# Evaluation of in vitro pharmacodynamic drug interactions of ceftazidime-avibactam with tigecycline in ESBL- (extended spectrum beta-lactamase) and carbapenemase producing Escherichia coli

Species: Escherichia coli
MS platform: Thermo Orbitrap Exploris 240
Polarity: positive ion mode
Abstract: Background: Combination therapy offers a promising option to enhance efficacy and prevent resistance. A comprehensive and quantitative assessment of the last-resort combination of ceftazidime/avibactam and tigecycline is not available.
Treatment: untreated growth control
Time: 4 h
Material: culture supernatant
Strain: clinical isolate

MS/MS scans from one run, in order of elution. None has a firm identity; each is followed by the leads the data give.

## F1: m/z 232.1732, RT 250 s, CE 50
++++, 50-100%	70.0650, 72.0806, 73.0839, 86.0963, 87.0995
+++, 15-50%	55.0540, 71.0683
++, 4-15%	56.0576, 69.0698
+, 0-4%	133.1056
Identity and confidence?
Tentatively ValylIsoleucine, CCC(C)C(NC(=O)C(N)C(C)C)C(=O)O or a related isomer (C11H22N2O3, [M+H]+). The selected precursor is its M+1 isotope peak. Estimated probability 0.51.

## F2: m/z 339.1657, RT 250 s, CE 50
++++, 50-100%	95.0603 [C5H7N2+], 110.0712 [C5H8N3+], 112.1118 [C7H14N+], 138.1025 [C7H12N3+]
+++, 15-50%	69.0698 [C5H9+], 156.0771 [C6H10N3O2+]
++, 4-15%	56.0492 [C3H6N+], 70.0651 [C4H8N+], 86.0965 [C5H12N+], 136.0865 [C7H10N3+], 182.0921 [C8H12N3O2+], 234.1214, 249.1725
What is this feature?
Ion formula probably C15H23N4O5+. Estimated probability 0.73.

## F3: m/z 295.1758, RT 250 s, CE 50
++++, 50-100%	136.0755 [C8H10NO+]
+++, 15-50%	91.0541 [C7H7+], 95.0602 [C5H7N2+], 110.0712 [C5H8N3+], 112.1119 [C7H14N+], 119.0492 [C8H7O+], 136.0870 [C7H10N3+], 138.1024 [C7H12N3+]
++, 4-15%	56.0494 [C3H6N+], 69.0697 [C5H9+], 86.0962 [C5H12N+], 156.0765 [C6H10N3O2+], 182.0921 [C8H12N3O2+], 234.1230 [C12H16N3O2+], 249.1709 [C13H21N4O+]
+, 0-4%	68.0493, 70.0652, 81.0446, 83.0604, 164.0823
Annotation?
Ion formula probably C14H23N4O3+. Estimated probability 0.64. The spectrum may be mixed.

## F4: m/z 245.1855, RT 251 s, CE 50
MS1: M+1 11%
++++, 50-100%	86.0963 [C5H12N+]
++, 4-15%	69.0697 [C5H9+], 70.0650 [C4H8N+]
Which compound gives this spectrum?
Tentatively H-Leu-Ile-OH, CCC(C)C(NC(=O)C(N)CC(C)C)C(=O)O or a related isomer (C12H24N2O3, [M+H]+). Likely class: Carboxylic acids and derivatives. Estimated probability 0.58.

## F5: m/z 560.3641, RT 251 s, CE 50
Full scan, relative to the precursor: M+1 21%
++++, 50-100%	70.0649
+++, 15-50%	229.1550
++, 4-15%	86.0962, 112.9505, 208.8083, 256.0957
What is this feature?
Low-mass fragments fit 86.0962 C5H12N+, 70.0649 C4H8N+.

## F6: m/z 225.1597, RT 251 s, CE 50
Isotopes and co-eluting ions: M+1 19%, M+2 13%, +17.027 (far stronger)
++++, 50-100%	70.0650 [C4H8N+], 210.1319
+++, 15-50%	68.0494 [C4H6N+], 84.0808 [C5H10N+], 86.0965 [C5H12N+], 125.0712 [C6H9N2O+], 126.0744, 153.1385 [C9H17N2+], 181.1332 [C10H17N2O+]
++, 4-15%	58.0650 [C3H8N+], 71.0682, 72.0807 [C4H10N+], 82.0649 [C5H8N+], 84.0449 [C4H6NO+], 141.1207, 149.1067 [C9H13N2+], 167.1164, 209.1281 [C11H17N2O2+]
Annotation?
C12H21N2O2+; most likely C12H20N2O2 as [M+H]+. No structure assigned. A better scan would help confirm this. Estimated probability 0.75.
Chance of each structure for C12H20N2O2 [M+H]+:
  CCC(C)CC1NC(=O)C2CCCN2C1=O: 0.25
  CC(C)CC1NC(=O)C2CCCCN2C1=O: 0.11
  Prolyldiketopiperazine B, CC(C)CCC1NC(=O)C2CCCN2C1=O: 0.03
  something else: 0.61

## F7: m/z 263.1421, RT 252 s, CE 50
++++, 50-100%	70.0650 [C4H8N+], 86.0963 [C5H12N+]
+++, 15-50%	116.0704 [C5H10NO2+], 120.0805 [C8H10N+]
++, 4-15%	69.0698 [C5H9+]
Which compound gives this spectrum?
C11H23N2O3S+; most likely C11H22N2O3S as [M+H]+. No structure assigned. Likely class: Carboxylic acids and derivatives. Estimated probability 0.92. The spectrum may be mixed.
Chance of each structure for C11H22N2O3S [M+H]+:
  Leu-met, CSCCC(NC(=O)C(N)CC(C)C)C(=O)O: 0.17
  H-Ile-Met-OH, CCC(C)C(N)C(=O)NC(CCSC)C(=O)O: 0.07
  something else: 0.76

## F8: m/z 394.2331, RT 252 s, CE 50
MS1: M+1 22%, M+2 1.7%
++++, 50-100%	72.0806 [C4H10N+], 86.0962 [C5H12N+]
+++, 15-50%	185.1646 [C10H21N2O+]
++, 4-15%	55.0541 [C4H7+], 136.0755 [C8H10NO+], 165.0548 [C9H9O3+], 182.0809 [C9H12NO3+]
What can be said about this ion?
Tentatively Leu-Val-Tyr, CC(C)CC(N)C(=O)NC(C(=O)NC(Cc1ccc(O)cc1)C(=O)O)C(C)C or a related isomer (C20H31N3O5, [M+H]+). Likely class: Polypeptides. Estimated probability 0.53.
Chance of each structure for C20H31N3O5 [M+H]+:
  Leu-Val-Tyr, CC(C)CC(N)C(=O)NC(C(=O)NC(Cc1ccc(O)cc1)C(=O)O)C(C)C: 0.41
  Ile-Val-Tyr, CCC(C)C(N)C(=O)NC(C(=O)NC(Cc1ccc(O)cc1)C(=O)O)C(C)C: 0.12
  something else: 0.47

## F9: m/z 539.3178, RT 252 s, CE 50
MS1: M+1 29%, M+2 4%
++++, 50-100%	70.0650 [C4H8N+]
+++, 15-50%	127.0864 [C6H11N2O+], 155.0814 [C7H11N2O2+]
++, 4-15%	86.0963 [C5H12N+], 215.1391 [C10H19N2O3+], 250.1541 [C13H20N3O2+], 272.1607 [C12H22N3O4+]
Annotation?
Tentatively CCC(C)C(NC(=O)C1CCCN1C(=O)CN)C(=O)NCC(=O)N1CCCC1C(=O)NC(C(=O)O)C(C)C or a related isomer (C25H42N6O7, [M+H]+). Likely class: Polypeptides. Estimated probability 0.52.
Chance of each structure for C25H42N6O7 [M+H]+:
  CCC(C)C(NC(=O)C1CCCN1C(=O)CN)C(=O)NCC(=O)N1CCCC1C(=O)NC(C(=O)O)C(C)C: 0.24
  CC(C)CC(NC(=O)C1CCCN1C(=O)CN)C(=O)NCC(=O)N1CCCC1C(=O)NC(C(=O)O)C(C)C (in silico): 0.05
  something else: 0.71

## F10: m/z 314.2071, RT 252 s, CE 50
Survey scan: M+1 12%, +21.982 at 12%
++++, 50-100%	70.0650 [C4H8N+]
+++, 15-50%	72.0807 [C4H10N+], 169.1333 [C9H17N2O+]
Which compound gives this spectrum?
Tentatively Pro-Val-Val, CC(C)C(NC(=O)C(NC(=O)C1CCCN1)C(C)C)C(=O)O or a related isomer (C15H27N3O4, [M+H]+). Estimated probability 0.67.
Chance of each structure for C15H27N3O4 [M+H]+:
  Pro-Val-Val, CC(C)C(NC(=O)C(NC(=O)C1CCCN1)C(C)C)C(=O)O: 0.67
  something else: 0.33

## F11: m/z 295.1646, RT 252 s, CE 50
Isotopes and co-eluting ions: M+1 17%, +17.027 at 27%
++++, 50-100%	136.0755 [C8H10NO+]
+++, 15-50%	91.0541 [C7H7+], 95.0602 [C5H7N2+], 110.0711, 112.1119 [C7H14N+], 119.0491 [C8H7O+], 136.0872 [C9H12O+•], 138.1024
++, 4-15%	56.0494 [C3H6N+], 69.0697 [C5H9+], 86.0963 [C5H12N+], 156.0764, 182.0925
+, 0-4%	164.0816, 234.1233, 249.1706
Best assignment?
Tentatively H-Tyr-Ile-OH, CCC(C)C(NC(=O)C(N)Cc1ccc(O)cc1)C(=O)O or a related isomer (C15H22N2O4, [M+H]+). Estimated probability 0.61.
Chance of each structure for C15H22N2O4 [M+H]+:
  H-Tyr-Ile-OH, CCC(C)C(NC(=O)C(N)Cc1ccc(O)cc1)C(=O)O: 0.25
  H-Tyr-Leu-OH, CC(C)CC(NC(=O)C(N)Cc1ccc(O)cc1)C(=O)O: 0.07
  something else: 0.68

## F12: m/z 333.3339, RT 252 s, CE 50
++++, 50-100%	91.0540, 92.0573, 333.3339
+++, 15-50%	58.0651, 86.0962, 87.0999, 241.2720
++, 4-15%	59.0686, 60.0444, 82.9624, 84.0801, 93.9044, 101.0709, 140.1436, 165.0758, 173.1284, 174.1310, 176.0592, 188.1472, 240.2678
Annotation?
Likely Benzyl-dimethyl-tetradecylammonium, CCCCCCCCCCCCCC[N+](C)(C)Cc1ccccc1 or a close isomer (C23H42N, [M]+). Likely class: Benzene and substituted derivatives. The selected precursor is its M+1 isotope peak. Estimated probability 0.74. The spectrum may be mixed.

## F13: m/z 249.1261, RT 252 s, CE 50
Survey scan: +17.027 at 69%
++++, 50-100%	56.0494 [C3H6N+], 72.0806 [C4H10N+]
+++, 15-50%	61.0105 [C2H5S+], 104.0530 [C4H10NS+]
++, 4-15%	55.0543 [C4H7+], 87.1115, 108.0557, 136.0751 [C8H10NO+], 150.0581 [C5H12NO2S+], 178.8134, 249.1300
Best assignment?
Tentatively met-val, CSCCC(N)C(=O)NC(C(=O)O)C(C)C or a related isomer (C10H20N2O3S, [M+H]+). Likely class: Carboxylic acids and derivatives. Estimated probability 0.60.
Chance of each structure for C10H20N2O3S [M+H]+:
  met-val, CSCCC(N)C(=O)NC(C(=O)O)C(C)C: 0.60
  something else: 0.40

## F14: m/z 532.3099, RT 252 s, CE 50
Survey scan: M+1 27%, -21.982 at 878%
++++, 50-100%	532.3094 [C25H43N5NaO6+ (precursor)]
+++, 15-50%	435.2577 [C20H36N4NaO5+]
++, 4-15%	56.9418, 58.9700, 59.9482, 70.0651 [C4H8N+], 72.0804 [C4H10N+], 138.0529 [C5H9NNaO2+], 235.1044 [C10H16N2NaO3+], 239.1380 [C12H19N2O3+], 292.2007, 338.2048 [C15H29N3NaO4+]
Annotation?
Tentatively CC(C)C(N)C(=O)NC(C(=O)NC(C(=O)N1CCCC1C(=O)N1CCCC1C(=O)O)C(C)C)C(C)C or a related isomer (C25H43N5O6, [M+Na]+). Estimated probability 0.55.
Chance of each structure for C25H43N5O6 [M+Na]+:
  CC(C)C(N)C(=O)NC(C(=O)NC(C(=O)N1CCCC1C(=O)N1CCCC1C(=O)O)C(C)C)C(C)C: 0.55
  CCC(C)C(NC(=O)C(C)N)C(=O)NC(CC(C)C)C(=O)N1CCCC1C(=O)N1CCCC1C(=O)O: 0.04
  something else: 0.41

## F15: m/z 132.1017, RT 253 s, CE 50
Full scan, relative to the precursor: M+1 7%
++++, 50-100%	86.0963 [C5H12N+]
++, 4-15%	44.0494 [C2H6N+]
What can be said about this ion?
Likely Leucine, CC(C)CC(N)C(=O)O or a close isomer (C6H13NO2, [M+H]+). Likely class: Carboxylic acids and derivatives. Estimated probability 0.83.
Chance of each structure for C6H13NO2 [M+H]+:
  Leucine, CC(C)CC(N)C(=O)O: 0.83
  something else: 0.17
